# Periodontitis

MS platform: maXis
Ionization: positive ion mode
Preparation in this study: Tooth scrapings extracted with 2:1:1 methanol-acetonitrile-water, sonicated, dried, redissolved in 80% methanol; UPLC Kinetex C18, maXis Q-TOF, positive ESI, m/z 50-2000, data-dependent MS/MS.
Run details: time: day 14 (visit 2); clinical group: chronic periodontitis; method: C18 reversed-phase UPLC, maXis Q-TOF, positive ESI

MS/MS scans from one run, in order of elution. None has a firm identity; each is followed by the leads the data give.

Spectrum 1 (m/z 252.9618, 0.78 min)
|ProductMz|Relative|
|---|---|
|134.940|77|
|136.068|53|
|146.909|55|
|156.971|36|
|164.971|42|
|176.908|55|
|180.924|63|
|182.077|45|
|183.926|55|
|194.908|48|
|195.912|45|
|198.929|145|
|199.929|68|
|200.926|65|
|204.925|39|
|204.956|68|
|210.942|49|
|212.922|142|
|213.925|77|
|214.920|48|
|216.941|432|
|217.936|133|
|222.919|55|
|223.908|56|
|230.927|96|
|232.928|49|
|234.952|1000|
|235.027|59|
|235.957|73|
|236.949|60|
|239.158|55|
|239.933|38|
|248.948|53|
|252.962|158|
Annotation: Reads as inorganic or metal-containing ion. This scan alone may not settle the call. Estimated probability 0.75.

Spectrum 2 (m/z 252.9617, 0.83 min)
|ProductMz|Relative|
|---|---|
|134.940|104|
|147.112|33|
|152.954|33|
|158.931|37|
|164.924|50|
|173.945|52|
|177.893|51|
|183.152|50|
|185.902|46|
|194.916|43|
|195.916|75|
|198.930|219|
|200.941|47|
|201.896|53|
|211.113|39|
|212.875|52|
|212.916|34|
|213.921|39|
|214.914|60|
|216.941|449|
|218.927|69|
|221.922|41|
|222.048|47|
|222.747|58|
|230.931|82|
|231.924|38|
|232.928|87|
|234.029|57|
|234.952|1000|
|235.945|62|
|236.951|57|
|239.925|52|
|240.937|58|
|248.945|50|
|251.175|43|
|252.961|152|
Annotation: Reads as inorganic or metal-containing ion. This scan alone may not settle the call. Estimated probability 0.75.

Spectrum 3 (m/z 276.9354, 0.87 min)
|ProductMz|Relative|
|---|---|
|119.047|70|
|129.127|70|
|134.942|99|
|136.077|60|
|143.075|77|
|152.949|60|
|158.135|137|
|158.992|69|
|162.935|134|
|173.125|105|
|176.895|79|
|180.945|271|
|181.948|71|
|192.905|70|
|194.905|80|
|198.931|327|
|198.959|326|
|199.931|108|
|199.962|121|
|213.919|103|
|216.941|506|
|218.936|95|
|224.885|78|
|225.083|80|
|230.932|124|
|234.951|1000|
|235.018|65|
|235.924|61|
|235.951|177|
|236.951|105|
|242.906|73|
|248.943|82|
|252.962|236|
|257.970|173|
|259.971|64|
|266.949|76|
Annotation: Reads as inorganic or metal-containing ion. Estimated probability 0.80.

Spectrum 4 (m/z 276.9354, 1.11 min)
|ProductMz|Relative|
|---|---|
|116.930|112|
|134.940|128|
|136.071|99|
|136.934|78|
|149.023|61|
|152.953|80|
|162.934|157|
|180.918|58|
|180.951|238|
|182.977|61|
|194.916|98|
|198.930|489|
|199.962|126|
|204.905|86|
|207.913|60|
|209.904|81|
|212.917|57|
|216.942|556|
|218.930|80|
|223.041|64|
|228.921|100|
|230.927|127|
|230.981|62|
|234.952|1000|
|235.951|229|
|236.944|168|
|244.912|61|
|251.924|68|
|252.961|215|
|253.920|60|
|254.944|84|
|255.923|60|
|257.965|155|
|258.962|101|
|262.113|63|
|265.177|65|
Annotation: Reads as inorganic or metal-containing ion. Estimated probability 0.80.

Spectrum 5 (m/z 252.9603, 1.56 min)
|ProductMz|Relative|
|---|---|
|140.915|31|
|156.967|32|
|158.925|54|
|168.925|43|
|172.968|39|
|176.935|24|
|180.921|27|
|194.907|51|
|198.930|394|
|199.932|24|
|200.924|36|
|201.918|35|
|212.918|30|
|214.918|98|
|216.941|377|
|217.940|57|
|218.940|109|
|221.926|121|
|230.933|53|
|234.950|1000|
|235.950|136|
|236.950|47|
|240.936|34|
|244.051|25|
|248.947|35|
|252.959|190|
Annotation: Reads as inorganic or metal-containing ion. Estimated probability 0.80.

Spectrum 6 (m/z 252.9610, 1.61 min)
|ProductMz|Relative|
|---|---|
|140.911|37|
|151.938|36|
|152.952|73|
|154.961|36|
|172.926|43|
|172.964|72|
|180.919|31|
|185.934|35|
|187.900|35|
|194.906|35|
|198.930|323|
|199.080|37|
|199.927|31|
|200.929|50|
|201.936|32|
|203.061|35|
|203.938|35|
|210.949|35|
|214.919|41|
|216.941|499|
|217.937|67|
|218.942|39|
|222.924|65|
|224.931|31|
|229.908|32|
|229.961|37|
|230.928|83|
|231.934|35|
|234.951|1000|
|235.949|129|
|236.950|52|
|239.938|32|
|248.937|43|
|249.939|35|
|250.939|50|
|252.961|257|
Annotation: Reads as inorganic or metal-containing ion. Estimated probability 0.80.

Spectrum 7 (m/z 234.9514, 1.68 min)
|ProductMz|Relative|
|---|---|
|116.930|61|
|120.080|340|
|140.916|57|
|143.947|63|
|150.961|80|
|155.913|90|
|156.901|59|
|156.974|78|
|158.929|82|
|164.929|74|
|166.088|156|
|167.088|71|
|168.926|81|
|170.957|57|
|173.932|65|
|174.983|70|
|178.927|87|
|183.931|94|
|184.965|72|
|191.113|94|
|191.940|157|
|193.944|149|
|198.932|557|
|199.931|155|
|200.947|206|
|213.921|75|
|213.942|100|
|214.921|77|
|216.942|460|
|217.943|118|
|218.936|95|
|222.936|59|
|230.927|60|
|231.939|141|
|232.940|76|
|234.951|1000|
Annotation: Neutral losses: H2O to 216.942, 2 H2O to 198.932. No formula scored well. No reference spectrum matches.

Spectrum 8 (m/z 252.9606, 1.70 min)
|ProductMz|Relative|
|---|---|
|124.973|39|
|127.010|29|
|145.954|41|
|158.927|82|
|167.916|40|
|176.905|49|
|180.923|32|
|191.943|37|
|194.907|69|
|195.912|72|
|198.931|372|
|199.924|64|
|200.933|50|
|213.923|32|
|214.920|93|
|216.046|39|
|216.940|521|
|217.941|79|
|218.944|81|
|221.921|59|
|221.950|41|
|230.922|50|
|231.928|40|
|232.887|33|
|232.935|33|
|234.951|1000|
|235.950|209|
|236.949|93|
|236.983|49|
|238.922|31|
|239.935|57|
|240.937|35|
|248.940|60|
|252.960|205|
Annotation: Reads as inorganic or metal-containing ion. Estimated probability 0.80.

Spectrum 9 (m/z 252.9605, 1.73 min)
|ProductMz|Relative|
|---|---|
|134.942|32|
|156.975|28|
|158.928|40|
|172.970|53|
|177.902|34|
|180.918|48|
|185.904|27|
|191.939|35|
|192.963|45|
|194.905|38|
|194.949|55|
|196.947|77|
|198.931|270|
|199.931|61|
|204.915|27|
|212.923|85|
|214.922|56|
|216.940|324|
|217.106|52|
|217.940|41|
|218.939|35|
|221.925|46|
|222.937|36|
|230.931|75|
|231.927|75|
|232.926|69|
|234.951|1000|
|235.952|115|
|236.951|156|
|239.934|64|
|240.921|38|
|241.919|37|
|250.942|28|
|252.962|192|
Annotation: Reads as inorganic or metal-containing ion. Estimated probability 0.80.

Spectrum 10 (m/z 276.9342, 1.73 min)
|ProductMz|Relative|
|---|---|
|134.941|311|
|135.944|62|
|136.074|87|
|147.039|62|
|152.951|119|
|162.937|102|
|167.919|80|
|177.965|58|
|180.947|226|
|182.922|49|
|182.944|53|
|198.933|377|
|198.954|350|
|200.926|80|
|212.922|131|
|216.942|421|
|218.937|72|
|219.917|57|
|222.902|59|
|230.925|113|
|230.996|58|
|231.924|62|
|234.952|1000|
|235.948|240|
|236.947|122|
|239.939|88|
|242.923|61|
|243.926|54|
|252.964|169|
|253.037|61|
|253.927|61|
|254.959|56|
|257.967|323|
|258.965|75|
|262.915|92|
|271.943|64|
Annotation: Reads as inorganic or metal-containing ion. Estimated probability 0.80.

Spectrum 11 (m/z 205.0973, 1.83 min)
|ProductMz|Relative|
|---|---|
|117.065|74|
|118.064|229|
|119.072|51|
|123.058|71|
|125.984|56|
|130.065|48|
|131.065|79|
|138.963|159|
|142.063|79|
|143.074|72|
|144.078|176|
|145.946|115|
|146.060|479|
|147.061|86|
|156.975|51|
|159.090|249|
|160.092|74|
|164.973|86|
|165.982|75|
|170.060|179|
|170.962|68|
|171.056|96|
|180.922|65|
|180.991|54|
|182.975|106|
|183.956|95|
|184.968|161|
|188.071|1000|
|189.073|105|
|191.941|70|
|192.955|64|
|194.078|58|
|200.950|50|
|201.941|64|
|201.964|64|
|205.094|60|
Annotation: Neutral losses: NH3 to 188.071, H2O + NH3 to 170.060. [M+H]+ of C11H12N2O2, probably Tryptophan, NC(Cc1c[nH]c2ccccc12)C(=O)O. Estimated probability 0.86.
Structure candidates for C11H12N2O2 [M+H]+, most likely first: 0.86 Tryptophan, NC(Cc1c[nH]c2ccccc12)C(=O)O; 0.14 something else

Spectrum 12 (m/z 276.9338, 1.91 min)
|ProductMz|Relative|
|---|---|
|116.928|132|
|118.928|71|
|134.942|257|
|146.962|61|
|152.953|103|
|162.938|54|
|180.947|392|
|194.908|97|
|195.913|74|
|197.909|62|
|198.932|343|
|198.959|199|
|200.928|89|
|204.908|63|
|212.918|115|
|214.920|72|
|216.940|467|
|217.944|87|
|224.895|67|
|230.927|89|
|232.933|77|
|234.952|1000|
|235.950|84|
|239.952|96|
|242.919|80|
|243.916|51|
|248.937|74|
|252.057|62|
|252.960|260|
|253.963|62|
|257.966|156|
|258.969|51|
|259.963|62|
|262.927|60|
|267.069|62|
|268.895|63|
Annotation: Reads as inorganic or metal-containing ion. Estimated probability 0.80.

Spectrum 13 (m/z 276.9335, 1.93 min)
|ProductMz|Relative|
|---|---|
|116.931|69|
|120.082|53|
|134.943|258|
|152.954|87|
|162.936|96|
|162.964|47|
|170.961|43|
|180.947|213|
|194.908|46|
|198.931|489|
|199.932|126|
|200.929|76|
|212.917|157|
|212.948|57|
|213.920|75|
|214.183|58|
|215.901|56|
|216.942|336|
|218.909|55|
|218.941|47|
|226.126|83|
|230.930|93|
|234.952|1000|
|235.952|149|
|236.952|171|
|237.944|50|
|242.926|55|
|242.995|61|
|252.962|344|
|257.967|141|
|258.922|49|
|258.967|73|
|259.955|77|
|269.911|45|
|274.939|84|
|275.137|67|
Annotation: Reads as inorganic or metal-containing ion. Estimated probability 0.80.

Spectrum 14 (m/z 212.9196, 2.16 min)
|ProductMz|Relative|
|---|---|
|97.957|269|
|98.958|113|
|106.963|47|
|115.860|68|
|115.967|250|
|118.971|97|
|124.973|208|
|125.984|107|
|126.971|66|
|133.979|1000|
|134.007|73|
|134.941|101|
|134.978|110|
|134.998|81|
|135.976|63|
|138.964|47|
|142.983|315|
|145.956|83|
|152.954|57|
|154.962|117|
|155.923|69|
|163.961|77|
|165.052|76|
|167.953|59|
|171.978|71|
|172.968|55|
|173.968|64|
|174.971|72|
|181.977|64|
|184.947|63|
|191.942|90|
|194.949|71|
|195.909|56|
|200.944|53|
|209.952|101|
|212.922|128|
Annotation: Reads as inorganic or metal-containing ion. This scan alone may not settle the call. Estimated probability 0.78.

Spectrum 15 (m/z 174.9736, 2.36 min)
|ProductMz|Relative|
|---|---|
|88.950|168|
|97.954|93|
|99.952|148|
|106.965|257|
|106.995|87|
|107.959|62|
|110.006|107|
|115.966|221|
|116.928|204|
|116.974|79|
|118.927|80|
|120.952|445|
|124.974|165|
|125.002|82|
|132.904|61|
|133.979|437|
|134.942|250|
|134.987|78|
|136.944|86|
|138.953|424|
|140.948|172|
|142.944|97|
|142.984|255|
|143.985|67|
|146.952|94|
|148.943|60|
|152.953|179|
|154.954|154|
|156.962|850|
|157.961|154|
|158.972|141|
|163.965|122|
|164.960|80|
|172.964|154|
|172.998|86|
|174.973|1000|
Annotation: Reads as inorganic or metal-containing ion. This scan alone may not settle the call. Estimated probability 0.78.
